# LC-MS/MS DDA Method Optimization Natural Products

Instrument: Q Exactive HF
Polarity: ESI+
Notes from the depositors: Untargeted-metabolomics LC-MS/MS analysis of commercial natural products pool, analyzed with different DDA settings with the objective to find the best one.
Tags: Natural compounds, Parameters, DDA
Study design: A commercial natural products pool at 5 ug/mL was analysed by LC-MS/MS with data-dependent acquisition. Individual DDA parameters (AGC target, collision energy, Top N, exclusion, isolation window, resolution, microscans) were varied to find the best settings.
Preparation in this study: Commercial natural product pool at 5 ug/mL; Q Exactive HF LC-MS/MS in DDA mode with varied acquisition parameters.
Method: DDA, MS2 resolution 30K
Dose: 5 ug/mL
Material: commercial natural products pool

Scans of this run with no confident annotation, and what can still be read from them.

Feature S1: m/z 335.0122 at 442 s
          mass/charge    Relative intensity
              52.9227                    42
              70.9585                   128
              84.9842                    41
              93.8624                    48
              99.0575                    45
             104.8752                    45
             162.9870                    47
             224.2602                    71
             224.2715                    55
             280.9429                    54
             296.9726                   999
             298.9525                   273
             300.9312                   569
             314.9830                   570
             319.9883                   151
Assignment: Likely inorganic or metal-containing ion.

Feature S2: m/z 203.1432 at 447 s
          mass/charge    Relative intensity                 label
             105.0701                   100 C8H9+ loss of C6H10O
             131.0857                   125 C10H11+ loss of C4H8O
             133.1013                   851 C10H13+ loss of C4H6O
             143.0856                    93 C11H11+ loss of C3H8O
             145.0648                    72 C10H9O+ loss of C4H10
             145.1010                   115 C11H13+ loss of C3H6O
             156.0934                    75
             157.1013                   369 C12H13+ loss of C2H6O
             159.0806                   262 C11H11O+ loss of C3H8
             159.1170                   235 C12H15+ loss of C2H4O
             160.0880                    73
             161.0961                   332 C11H13O+ loss of C3H6
             161.1324                   167 C12H17+ loss of C2H2O
             170.1091                   112            C13H14+•
             171.0553                   999
             185.0961                   180
             185.1324                   313 C14H17+ loss of H2O
             203.1431                   547 C14H19O+ (precursor)
Assignment: Composition C14H19O+; not identified further.

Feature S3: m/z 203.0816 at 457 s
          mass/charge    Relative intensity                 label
              71.0519                    22
              95.0861                    27
             107.0864                    27
             119.0862                    27
             133.1019                    36
             147.1166                    55
             157.1013                    29
             171.0552                   999 C10H7N2O+ loss of CH4O
             185.1327                    33
             193.8591                    23
             203.0814                   524 C11H11N2O2+ (precursor)
Assignment: C11H11N2O2+; most likely C11H10N2O2 as [M+H]+. No structure assigned.

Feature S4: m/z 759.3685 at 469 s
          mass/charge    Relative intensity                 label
             315.9436                    60
             405.2105                   610
             439.0995                    65
             510.3092                    66
             555.7867                    69
             602.2921                   190      C28H43N4NaO9+•
             732.4028                    69
             759.3682                   999 C38H52N6NaO9+ (precursor)
Assignment: Ion formula probably C38H52N6NaO9+.

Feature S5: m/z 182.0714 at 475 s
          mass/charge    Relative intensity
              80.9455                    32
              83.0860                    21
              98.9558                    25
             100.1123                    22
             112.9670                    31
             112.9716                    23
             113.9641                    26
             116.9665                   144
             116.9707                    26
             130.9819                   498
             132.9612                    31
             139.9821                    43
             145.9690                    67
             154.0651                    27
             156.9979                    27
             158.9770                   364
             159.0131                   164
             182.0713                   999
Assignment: Likely inorganic or metal-containing ion.

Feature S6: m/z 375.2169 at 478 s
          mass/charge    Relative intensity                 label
              67.0549                   294               C5H7+
              95.0496                   999              C6H7O+
             119.0857                    97              C9H11+
             121.1012                    56              C9H13+
             133.1013                   143             C10H13+
             143.0855                    51             C11H11+
             159.1166                    42             C12H15+
             173.1328                    52             C13H17+
             175.1125                    51            C12H15O+
             175.1481                   180             C13H19+
             191.1431                   120 C13H19O+ loss of C9H12O4
             201.1273                   284 C14H17O+ loss of C8H14O4
             224.2437                    44
             241.1944                    67 C18H25+ loss of C4H6O5
             315.1955                    55 C20H27O3+ loss of C2H4O2
             375.2157                   133 C22H31O5+ (precursor)
Assignment: [M+H-2H2O]+ of C22H34O7; a weak lead is Forskolin, C=CC1(C)CC(=O)C2(O)C(C)(O1)C(OC(C)=O)C(O)C1C(C)(C)CCC(O)C12C or something close to it.
Candidates, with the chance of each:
  Forskolin, C=CC1(C)CC(=O)C2(O)C(C)(O1)C(OC(C)=O)C(O)C1C(C)(C)CCC(O)C12C as [M+H-2H2O]+, p=0.36
  C=CC1(C)CC(=O)C2(O)C(C)(O1)C(OC(C)=O)C=C1C(C)(C)CCC(O)C12C as [M+H-H2O]+, p=0.14
  Isoforskolin, C=CC1(C)CC(=O)C2(O)C(C)(O1)C(O)C(OC(C)=O)C1C(C)(C)CCC(O)C12C as [M+H-2H2O]+, p=0.11
  something else, p=0.39

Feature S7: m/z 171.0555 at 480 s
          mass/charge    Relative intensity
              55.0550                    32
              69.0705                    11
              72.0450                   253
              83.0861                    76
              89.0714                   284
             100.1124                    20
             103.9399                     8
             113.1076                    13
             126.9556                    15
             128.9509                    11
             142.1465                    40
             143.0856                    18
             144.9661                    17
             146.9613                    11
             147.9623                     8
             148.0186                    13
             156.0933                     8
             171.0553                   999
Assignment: Low-mass fragments fit 89.0714 C3H9N2O+. No formula scored well. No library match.

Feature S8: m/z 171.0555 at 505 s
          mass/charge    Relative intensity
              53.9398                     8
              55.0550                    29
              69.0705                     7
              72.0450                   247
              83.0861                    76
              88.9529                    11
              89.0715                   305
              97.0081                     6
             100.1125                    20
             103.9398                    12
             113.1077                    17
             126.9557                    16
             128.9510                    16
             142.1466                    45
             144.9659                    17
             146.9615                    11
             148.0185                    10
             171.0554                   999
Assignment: Ion formula probably C10H7N2O+. May be an in-source fragment.

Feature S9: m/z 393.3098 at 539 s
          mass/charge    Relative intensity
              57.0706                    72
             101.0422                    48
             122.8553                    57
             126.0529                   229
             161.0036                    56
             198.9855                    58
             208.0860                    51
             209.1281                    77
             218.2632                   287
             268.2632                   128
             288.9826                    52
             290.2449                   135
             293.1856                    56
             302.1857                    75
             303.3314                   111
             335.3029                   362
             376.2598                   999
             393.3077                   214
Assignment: Ion formula probably C21H42N2NaO3+. This ion alone may not settle the call. Some main peaks are unassigned, so the spectrum may be mixed.

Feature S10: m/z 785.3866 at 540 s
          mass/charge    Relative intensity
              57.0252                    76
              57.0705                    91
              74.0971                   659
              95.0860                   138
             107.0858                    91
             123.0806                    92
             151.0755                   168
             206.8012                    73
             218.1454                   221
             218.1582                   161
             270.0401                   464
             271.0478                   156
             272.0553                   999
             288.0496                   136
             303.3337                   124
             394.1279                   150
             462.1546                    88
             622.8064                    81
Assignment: Low-mass fragments fit 123.0806 C8H11O+, 107.0858 C8H11+, 95.0860 C7H11+, 74.0971 C4H12N+, 57.0705 C4H9+. No formula scored well. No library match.

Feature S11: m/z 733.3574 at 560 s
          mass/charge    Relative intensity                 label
              58.0658                    60              C3H8N+
              70.0658                    95              C4H8N+
              84.0813                   153             C5H10N+
              86.0606                   146             C4H8NO+
             114.0552                   439            C5H8NO2+
             121.0650                   111              C8H9O+
             130.0864                   131           C6H12NO2+
             135.0441                   999             C8H7O2+
             167.0815                    80          C8H11N2O2+
             183.1127                    86          C9H15N2O2+
             252.1343                   297         C12H18N3O3+
             270.1445                    61         C12H20N3O4+
             280.1286                    80
             282.1124                   139          C17H16NO3+
             420.1918                    60         C24H26N3O4+
             425.1338                    64
             434.2393                   113
             452.2497                    65         C21H34N5O6+
Assignment: Ion formula probably C38H49N6O9+. This ion alone may not settle the call.

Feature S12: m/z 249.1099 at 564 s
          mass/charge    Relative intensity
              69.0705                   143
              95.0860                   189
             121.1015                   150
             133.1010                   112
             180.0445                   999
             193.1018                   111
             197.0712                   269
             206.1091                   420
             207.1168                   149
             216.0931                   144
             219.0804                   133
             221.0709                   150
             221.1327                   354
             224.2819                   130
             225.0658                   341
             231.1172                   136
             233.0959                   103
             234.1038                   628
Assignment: Low-mass fragments fit 133.1010 C10H13+, 121.1015 C9H13+, 95.0860 C7H11+, 69.0705 C5H9+. No formula scored well. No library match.

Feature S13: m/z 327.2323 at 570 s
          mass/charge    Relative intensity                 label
              57.0706                    52               C4H9+
              77.0059                    43
              89.0601                    48
              95.0162                   110
              95.0859                    64              C7H11+
              98.9845                    98
             105.0706                    35
             109.1015                    64              C8H13+
             117.0702                   134               C9H9+
             131.0855                    82 C10H11+ loss of C12H20O2
             133.1012                   299 C10H13+ loss of C12H18O2
             135.1165                    44 C10H15+ loss of C12H16O2
             145.1011                    53 C11H13+ loss of C11H18O2
             159.1169                   999 C12H15+ loss of C10H16O2
             173.1329                   166 C13H17+ loss of C9H14O2
             199.1481                    55 C15H19+ loss of C7H12O2
             281.2277                    45 C21H29+ loss of CH2O2
             327.2318                   472 C22H31O2+ (precursor)
Assignment: C22H31O2+; most likely C22H30O2 as [M+H]+. No structure assigned.
Candidates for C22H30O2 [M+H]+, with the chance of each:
  CC(C)c1ccc2c(c1)CCC1C(C)(C=CC(=O)O)CCCC21C, p=0.32
  C=Cc1cc2c(cc1C(C)C)CCC1C(C)(C(=O)O)CCCC21C, p=0.17
  something else, p=0.51

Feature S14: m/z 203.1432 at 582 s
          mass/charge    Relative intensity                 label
              69.0705                   414 C5H9+ loss of C9H10O
              95.0497                   259 C6H7O+ loss of C8H12
              95.0860                   141 C7H11+ loss of C7H8O
              97.0652                   189 C6H9O+ loss of C8H10
             105.0702                   227 C8H9+ loss of C6H10O
             107.0859                   179 C8H11+ loss of C6H8O
             119.0858                   321 C9H11+ loss of C5H8O
             133.1013                   216 C10H13+ loss of C4H6O
             143.0857                   241 C11H11+ loss of C3H8O
             145.1013                   260 C11H13+ loss of C3H6O
             157.1013                   410 C12H13+ loss of C2H6O
             159.1169                   366 C12H15+ loss of C2H4O
             161.0962                   176 C11H13O+ loss of C3H6
             170.1090                   162            C13H14+•
             171.0554                   418
             175.1482                   152  C13H19+ loss of CO
             185.1326                   351 C14H17+ loss of H2O
             203.1431                   999 C14H19O+ (precursor)
Assignment: Composition C14H19O+; not identified further.

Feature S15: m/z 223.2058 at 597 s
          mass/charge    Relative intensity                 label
              55.0549                   116 C4H7+ loss of C11H20O
              57.0706                   250 C4H9+ loss of C11H18O
              67.0548                   198 C5H7+ loss of C10H20O
              69.0705                   134 C5H9+ loss of C10H18O
              71.0861                   179 C5H11+ loss of C10H16O
              79.0548                   374 C6H7+ loss of C9H20O
              81.0705                   283 C6H9+ loss of C9H18O
              83.0861                   120 C6H11+ loss of C9H16O
              93.0704                   217 C7H9+ loss of C8H18O
              95.0858                   159 C7H11+ loss of C8H16O
             107.0859                   223 C8H11+ loss of C7H16O
             109.1018                    76 C8H13+ loss of C7H14O
             121.1013                   154 C9H13+ loss of C6H14O
             123.0808                    92 C8H11O+ loss of C7H16
             155.9745                    91
             177.9564                   157
             200.9728                   123
             223.2057                   999 C15H27O+ (precursor)
Assignment: C15H27O+; most likely C15H26O as [M+H]+. No structure assigned.
Candidates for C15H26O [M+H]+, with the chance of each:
  nerolidol, C=CC(C)(O)CCC=C(C)CCC=C(C)C, p=0.11
  Bisabolol, CC(C)=CCCC(C)(O)C1CC=C(C)CC1, p=0.09
  something else, p=0.80

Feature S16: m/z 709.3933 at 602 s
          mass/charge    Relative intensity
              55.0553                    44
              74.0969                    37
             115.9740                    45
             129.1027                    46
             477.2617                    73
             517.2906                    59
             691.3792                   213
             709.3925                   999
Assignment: Low-mass fragments fit 129.1027 C6H13N2O+, 74.0969 C4H12N+. No formula scored well. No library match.

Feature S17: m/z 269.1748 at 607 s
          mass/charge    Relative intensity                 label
              55.0549                   107               C4H7+
              57.0706                    81               C4H9+
              67.0549                   194               C5H7+
              69.0705                   287               C5H9+
              71.0861                    61 C5H11+ loss of C10H14O4
              81.0704                   164 C6H9+ loss of C9H16O4
              83.0860                   185 C6H11+ loss of C9H14O4
              95.0859                   131 C7H11+ loss of C8H14O4
              97.0653                   240 C6H9O+ loss of C9H16O3
              97.1016                   127 C7H13+ loss of C8H12O4
             107.0856                    75 C8H11+ loss of C7H14O4
             109.1015                   678 C8H13+ loss of C7H12O4
             113.0599                    80 C6H9O2+ loss of C9H16O2
             121.1014                    82 C9H13+ loss of C6H12O4
             123.1169                    64 C9H15+ loss of C6H10O4
             125.0600                    64 C7H9O2+ loss of C8H16O2
             135.1168                    59 C10H15+ loss of C5H10O4
             155.1067                   999 C9H15O2+ loss of C6H10O2
Assignment: C15H25O4+; most likely C15H24O4 as [M+H]+. No structure assigned.

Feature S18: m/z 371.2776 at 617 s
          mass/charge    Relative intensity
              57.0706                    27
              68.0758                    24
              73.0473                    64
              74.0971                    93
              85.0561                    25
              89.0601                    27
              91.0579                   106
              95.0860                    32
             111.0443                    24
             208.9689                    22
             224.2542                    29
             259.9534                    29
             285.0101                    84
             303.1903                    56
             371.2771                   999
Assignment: Low-mass fragments fit 111.0443 C6H7O2+, 95.0860 C7H11+, 89.0601 C4H9O2+, 74.0971 C4H12N+. No formula scored well. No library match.

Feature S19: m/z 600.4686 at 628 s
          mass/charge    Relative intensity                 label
              57.0706                   177               C4H9+
              71.0861                   168              C5H11+
              73.0654                    78              C4H9O+
              74.0971                    51
              81.0705                    63               C6H9+
              85.1018                   105              C6H13+
              89.0602                   999             C4H9O2+
              93.0704                    58               C7H9+
              95.0496                    83              C6H7O+
             107.0859                    74              C8H11+
             109.1016                   105              C8H13+
             119.0858                    56              C9H11+
             123.1170                   134              C9H15+
             133.0860                   398            C6H13O3+
             177.1124                    74            C8H17O4+
             216.8636                   234
             216.8766                    74
             303.3333                    76
Assignment: [M+NH4]+ of C30H62O10; a weak lead is Polidocanol, CCCCCCCCCCCCOCCOCCOCCOCCOCCOCCOCCOCCOCCO or something close to it.
Candidates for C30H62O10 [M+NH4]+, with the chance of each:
  Polidocanol, CCCCCCCCCCCCOCCOCCOCCOCCOCCOCCOCCOCCOCCO, p=0.57
  CCCCCCCCCCCCC(O)COCCOCCOCCOCCOCCOCCOCCOCCO, p=0.05
  CCCCCCCCCCCC(O)OCCOCCOCCOCCOCCOCCOCCOCCOCC, p=0.03
  something else, p=0.35

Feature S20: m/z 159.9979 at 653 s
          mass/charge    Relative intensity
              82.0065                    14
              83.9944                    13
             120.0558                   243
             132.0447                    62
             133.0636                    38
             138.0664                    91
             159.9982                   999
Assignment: No formula scored well. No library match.

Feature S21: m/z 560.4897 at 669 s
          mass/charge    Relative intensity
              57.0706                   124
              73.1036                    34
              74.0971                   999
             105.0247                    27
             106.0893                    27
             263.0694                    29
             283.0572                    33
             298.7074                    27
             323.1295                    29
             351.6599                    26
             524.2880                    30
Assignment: Low-mass fragments fit 74.0971 C4H12N+. Candidate ion formulas, none certain: C32H66NO6+ 0.20. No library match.

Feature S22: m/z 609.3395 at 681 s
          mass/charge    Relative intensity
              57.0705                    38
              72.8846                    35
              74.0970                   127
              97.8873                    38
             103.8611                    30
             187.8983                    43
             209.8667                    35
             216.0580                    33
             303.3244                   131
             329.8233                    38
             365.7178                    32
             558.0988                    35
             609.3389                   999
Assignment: Low-mass fragments fit 74.0970 C4H12N+, 57.0705 C4H9+. No formula scored well. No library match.

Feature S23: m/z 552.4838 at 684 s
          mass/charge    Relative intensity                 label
              57.0705                   133               C4H9+
              71.0861                   112              C5H11+
              73.0652                    42              C4H9O+
              74.0970                   999
              85.1016                    54              C6H13+
              89.0601                   233
             107.0988                    41
             133.0859                   123
             177.1120                    67
             217.0004                   425
             224.2393                    47
             238.0960                    42
             276.0070                    43
             303.3212                    94
             367.7995                    43
             483.7102                    44
             513.4254                    50
             533.4318                    45
Assignment: Composition C30H66NO7+; not identified further. A better scan would help confirm this.

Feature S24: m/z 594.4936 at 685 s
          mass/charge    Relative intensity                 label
              55.0549                    80               C4H7+
              57.0705                   137               C4H9+
              67.0549                    56               C5H7+
              69.0705                   240               C5H9+
              71.0862                    83              C5H11+
              73.0654                    48              C4H9O+
              74.0970                    95
              81.0704                   105               C6H9+
              83.0861                   209              C6H11+
              85.1016                    48              C6H13+
              87.0445                    48             C4H7O2+
              89.0602                   999
              95.0860                   106              C7H11+
              97.1016                   228              C7H13+
             109.1015                    65              C8H13+
             111.1171                   123              C8H15+
             133.0860                   404
             177.1122                    77
Assignment: [M+NH4]+ of C32H64O8; a weak lead is CCCCCCCCC=CCCCCCCCCOCCOCCOCCOCCOCCOCCOCCO or something close to it. Class: Organooxygen compounds.
Candidates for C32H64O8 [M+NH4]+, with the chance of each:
  CCCCCCCCC=CCCCCCCCCOCCOCCOCCOCCOCCOCCOCCO, p=0.61
  something else, p=0.39

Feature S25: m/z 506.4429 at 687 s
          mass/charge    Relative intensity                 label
              55.0549                   106               C4H7+
              57.0706                   145               C4H9+
              67.0548                    51               C5H7+
              69.0705                   217               C5H9+
              71.0860                    45              C5H11+
              74.0970                   115
              81.0703                    69               C6H9+
              83.0860                   217              C6H11+
              87.0444                    47             C4H7O2+
              89.0602                   999
              95.0859                    74              C7H11+
              97.1017                   216              C7H13+
             109.1014                    77              C8H13+
             111.1170                   103              C8H15+
             133.0860                   406
             177.1121                    62
             239.1488                    55           C10H23O6+
             303.3322                    46
Assignment: [M+NH4]+ of C28H56O6; a weak lead is CCCCCCCCC=CCCCCCCCCOCCOCCOCCOCCOCCO or something close to it.
Candidates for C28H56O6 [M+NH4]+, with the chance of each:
  CCCCCCCCC=CCCCCCCCCOCCOCCOCCOCCOCCO, p=0.60
  something else, p=0.40
